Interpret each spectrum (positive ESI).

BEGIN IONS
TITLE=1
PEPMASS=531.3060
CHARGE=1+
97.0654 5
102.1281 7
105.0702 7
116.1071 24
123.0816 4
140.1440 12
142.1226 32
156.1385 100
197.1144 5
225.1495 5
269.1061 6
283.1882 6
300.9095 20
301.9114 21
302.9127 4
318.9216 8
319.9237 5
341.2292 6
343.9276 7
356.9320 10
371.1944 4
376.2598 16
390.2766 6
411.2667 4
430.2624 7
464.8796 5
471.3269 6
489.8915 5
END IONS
Low-mass fragments fit 140.1440 C9H18N+, 105.0702 C8H9+, 102.1281 C6H16N+, 97.0654 C6H9O+. Retention 9.4 min.

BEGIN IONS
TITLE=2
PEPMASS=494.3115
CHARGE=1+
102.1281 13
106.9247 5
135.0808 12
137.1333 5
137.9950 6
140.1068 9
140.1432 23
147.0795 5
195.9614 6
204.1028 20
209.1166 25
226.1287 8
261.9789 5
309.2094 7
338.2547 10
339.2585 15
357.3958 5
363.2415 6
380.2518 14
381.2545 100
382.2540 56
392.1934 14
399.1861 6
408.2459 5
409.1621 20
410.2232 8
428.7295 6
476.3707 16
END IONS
Tentative composition C27H44NO7+. A better scan would help confirm this. Retention 9.3 min.

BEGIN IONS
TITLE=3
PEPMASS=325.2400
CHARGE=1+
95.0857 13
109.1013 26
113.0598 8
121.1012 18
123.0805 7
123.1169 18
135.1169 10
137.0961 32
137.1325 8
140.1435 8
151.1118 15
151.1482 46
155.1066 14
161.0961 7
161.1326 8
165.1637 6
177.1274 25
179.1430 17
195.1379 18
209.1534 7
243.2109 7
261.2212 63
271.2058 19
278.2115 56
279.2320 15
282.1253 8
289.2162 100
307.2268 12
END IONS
Low-mass fragments fit 165.1637 C12H21+, 161.1326 C12H17+, 151.1482 C11H19+, 140.1435 C9H18N+, 137.1325 C10H17+, 135.1169 C10H15+, 123.1169 C9H15+, 121.1012 C9H13+, 109.1013 C8H13+, 95.0857 C7H11+. Retention 9.4 min.

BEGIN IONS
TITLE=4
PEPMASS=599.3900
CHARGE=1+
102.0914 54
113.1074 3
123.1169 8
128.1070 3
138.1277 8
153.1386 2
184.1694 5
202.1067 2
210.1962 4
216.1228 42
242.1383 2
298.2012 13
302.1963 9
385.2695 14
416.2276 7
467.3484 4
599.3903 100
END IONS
Low-mass fragments fit 138.1277 C9H16N+, 123.1169 C9H15+, 113.1074 C6H13N2+. Retention 9.0 min.

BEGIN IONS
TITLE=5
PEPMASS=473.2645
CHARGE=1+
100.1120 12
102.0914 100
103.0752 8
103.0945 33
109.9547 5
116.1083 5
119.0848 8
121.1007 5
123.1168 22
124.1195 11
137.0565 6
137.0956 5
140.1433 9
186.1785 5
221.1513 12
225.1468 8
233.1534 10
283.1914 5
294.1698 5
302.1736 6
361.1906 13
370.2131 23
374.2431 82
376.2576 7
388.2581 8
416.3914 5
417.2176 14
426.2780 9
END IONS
Low-mass fragments fit 140.1433 C9H18N+, 123.1168 C9H15+, 121.1007 C9H13+, 100.1120 C6H14N+. Retention 8.8 min.

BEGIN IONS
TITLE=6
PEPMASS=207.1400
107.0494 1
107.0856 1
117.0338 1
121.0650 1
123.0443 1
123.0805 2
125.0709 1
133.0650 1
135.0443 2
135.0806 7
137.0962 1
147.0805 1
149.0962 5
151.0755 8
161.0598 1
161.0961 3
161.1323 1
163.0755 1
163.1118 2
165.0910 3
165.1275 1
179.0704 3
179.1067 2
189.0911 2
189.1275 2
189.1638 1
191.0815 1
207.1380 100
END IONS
Likely formula C13H18O2 ([M+H]+, ion C13H19O2+). Retention 9.5 min.
Peaks: 207.1380: C13H19O2+ precursor | 189.1275: C13H17O+ | 179.1067: C11H15O2+ | 165.1275: C11H17O+ | 165.0910: C10H13O2+ | 163.1118: C11H15O+ | 163.0755: C10H11O2+ | 161.1323: C12H17+ | 161.0961: C11H13O+ | 151.0755: C9H11O2+ | 149.0962: C10H13O+ | 147.0805: C10H11O+ | 137.0962: C9H13O+ | 135.0806: C9H11O+ | 135.0443: C8H7O2+ | 133.0650: C9H9O+ | 123.0805: C8H11O+ | 123.0443: C7H7O2+ | 121.0650: C8H9O+ | 107.0856: C8H11+ | 107.0494: C7H7O+

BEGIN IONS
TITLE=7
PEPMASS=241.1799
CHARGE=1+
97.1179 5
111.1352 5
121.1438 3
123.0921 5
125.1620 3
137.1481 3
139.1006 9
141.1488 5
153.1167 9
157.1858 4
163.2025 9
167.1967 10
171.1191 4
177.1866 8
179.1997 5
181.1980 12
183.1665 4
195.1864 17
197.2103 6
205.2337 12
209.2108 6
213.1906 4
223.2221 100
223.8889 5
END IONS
Ion formula C14H25O3+; adduct and structure open. A better scan would help confirm this. Some main peaks are unassigned, so the spectrum may be mixed. Retention 9.1 min.

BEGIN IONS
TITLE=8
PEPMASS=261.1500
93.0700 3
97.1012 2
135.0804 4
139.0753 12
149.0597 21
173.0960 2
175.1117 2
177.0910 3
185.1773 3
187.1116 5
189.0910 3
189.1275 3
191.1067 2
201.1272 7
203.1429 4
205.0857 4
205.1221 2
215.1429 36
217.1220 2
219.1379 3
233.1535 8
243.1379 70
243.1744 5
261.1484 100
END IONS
Reads as calcium adduct ion (CaC13H23N3+). Retention 9.5 min.

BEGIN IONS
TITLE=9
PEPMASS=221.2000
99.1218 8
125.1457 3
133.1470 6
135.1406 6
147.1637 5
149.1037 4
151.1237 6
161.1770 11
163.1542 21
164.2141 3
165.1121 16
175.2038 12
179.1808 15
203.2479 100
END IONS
Low-mass fragments fit 161.1770 C7H21N4+, 151.1237 C9H15N2+. Retention 9.3 min.

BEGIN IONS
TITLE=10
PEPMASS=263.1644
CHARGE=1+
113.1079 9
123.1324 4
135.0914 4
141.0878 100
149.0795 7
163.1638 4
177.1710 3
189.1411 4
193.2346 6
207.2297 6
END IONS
Ion formula C16H23O3+; adduct and structure open. A better scan would help confirm this. Some main peaks are unassigned, so the spectrum may be mixed. Retention 9.0 min.

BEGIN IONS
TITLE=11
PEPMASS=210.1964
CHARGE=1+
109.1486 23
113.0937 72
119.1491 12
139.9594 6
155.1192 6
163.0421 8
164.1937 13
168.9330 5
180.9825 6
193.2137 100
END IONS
Ion formula C12H24N3+; adduct and structure open. A better scan would help confirm this. Some main peaks are unassigned, so the spectrum may be mixed. Retention 9.2 min.

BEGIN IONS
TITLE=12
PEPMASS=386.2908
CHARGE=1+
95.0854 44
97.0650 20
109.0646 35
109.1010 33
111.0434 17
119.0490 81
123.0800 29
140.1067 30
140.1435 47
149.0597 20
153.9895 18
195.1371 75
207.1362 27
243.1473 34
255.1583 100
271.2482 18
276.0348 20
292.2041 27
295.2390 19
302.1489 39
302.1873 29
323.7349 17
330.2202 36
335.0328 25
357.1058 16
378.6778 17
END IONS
Low-mass fragments fit 140.1435 C9H18N+, 109.1010 C8H13+, 95.0854 C7H11+. Tentative formulas, best first: C21H40NO5+ (score 0.27, explains 70%). Retention 9.5 min.

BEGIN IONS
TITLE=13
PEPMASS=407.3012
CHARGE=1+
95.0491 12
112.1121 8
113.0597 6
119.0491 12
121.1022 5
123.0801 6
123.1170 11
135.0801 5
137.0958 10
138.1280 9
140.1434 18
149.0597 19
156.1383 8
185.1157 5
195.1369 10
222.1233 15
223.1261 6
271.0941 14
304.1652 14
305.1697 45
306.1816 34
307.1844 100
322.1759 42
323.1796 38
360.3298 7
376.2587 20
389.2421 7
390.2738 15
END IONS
Tentative composition C22H39N4O3+. A better scan would help confirm this. Retention 9.0 min.

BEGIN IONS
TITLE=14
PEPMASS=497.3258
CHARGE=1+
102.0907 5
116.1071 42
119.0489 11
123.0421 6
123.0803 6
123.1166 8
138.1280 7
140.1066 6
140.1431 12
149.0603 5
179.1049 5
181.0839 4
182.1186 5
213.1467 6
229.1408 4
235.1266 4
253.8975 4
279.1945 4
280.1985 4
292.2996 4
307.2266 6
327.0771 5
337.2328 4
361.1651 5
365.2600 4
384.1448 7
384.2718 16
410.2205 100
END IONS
Low-mass fragments fit 140.1431 C9H18N+, 138.1280 C9H16N+, 123.1166 C9H15+. Retention 9.3 min.

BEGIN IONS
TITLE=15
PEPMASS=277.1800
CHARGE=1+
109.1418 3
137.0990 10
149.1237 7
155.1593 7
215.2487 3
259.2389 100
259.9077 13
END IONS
Ion formula C17H25O3+; adduct and structure open. A better scan would help confirm this. Some main peaks are unassigned, so the spectrum may be mixed. Retention 9.0 min.

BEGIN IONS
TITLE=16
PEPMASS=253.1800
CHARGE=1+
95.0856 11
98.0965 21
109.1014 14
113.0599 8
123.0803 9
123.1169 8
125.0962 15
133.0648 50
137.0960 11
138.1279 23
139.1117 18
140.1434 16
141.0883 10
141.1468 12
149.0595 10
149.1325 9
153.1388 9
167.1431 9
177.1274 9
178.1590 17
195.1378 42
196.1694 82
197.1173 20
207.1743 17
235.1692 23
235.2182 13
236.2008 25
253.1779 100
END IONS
Tentative composition C15H25O3+. The call may need more than this one scan. Retention 9.0 min.
Peaks: 253.1779: C15H25O3+ precursor | 235.1692: C15H23O2+ | 207.1743: C14H23O+ | 197.1173: C11H17O3+ | 195.1378: C12H19O2+ | 177.1274: C12H17O+ | 167.1431: C11H19O+ | 149.1325: C11H17+ | 139.1117: C9H15O+ | 137.0960: C9H13O+ | 133.0648: C9H9O+ | 125.0962: C8H13O+ | 123.1169: C9H15+ | 123.0803: C8H11O+ | 113.0599: C6H9O2+ | 109.1014: C8H13+ | 95.0856: C7H11+

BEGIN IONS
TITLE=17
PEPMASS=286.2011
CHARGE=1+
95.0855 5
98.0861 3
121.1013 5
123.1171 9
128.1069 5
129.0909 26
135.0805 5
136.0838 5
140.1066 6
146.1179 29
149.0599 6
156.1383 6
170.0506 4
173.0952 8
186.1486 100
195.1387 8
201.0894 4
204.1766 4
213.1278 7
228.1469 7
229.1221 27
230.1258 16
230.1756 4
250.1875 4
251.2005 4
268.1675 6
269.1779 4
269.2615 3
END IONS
Tentative composition C15H28NO4+. Retention 9.1 min.
Peaks: 230.1756: C12H24NO3+ | 195.1387: C12H19O2+ | 186.1486: C10H20NO2+ | 173.0952: C12H13O+ | 156.1383: C9H18NO+ | 149.0599: C9H9O2+ | 146.1179: C7H16NO2+ | 140.1066: C8H14NO+ | 135.0805: C9H11O+ | 129.0909: C7H13O2+ | 128.1069: C7H14NO+ | 123.1171: C9H15+ | 121.1013: C9H13+ | 95.0855: C7H11+

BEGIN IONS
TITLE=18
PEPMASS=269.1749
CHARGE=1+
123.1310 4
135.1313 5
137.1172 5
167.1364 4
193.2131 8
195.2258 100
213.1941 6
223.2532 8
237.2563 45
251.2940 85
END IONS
Ion formula C15H25O4+; adduct and structure open. A better scan would help confirm this. Some main peaks are unassigned, so the spectrum may be mixed. Retention 9.1 min.

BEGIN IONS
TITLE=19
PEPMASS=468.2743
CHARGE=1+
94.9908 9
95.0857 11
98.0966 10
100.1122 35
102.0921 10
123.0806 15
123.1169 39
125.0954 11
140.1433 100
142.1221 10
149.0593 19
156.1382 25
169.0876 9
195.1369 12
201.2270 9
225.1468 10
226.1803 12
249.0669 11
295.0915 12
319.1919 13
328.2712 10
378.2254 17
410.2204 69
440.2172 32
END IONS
Low-mass fragments fit 140.1433 C9H18N+, 123.1169 C9H15+, 102.0921 C5H12NO+, 100.1122 C6H14N+, 98.0966 C6H12N+, 95.0857 C7H11+. Retention 9.4 min.

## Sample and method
Sample origin: Homo sapiens
MS platform: LTQ Orbitrap Velos
Preparation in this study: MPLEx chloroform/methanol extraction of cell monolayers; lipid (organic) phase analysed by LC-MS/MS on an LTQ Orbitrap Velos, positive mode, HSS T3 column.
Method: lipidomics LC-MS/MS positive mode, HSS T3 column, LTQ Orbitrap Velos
Time: 48 h
Treatment: icMERS-CoV infection
Material: primary human airway epithelial cells
Project: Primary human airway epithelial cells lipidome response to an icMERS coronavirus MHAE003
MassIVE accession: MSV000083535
